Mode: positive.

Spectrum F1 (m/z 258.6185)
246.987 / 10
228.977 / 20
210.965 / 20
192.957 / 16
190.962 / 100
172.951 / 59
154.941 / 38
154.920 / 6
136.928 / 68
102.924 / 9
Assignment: Reads as inorganic or metal-containing ion. A better scan would help confirm this. tR 310 s.

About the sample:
Sample origin: Homo sapiens and Solanum lycopersicum mixture
Mass spectrometer: maXis
Sample: material: mixture of human serum (NIST SRM 1950), human fecal extracts and tomato seedling extract; serum percent: 75; extract: 70/30 methanol/water, SPE Oasis HLB
Dataset: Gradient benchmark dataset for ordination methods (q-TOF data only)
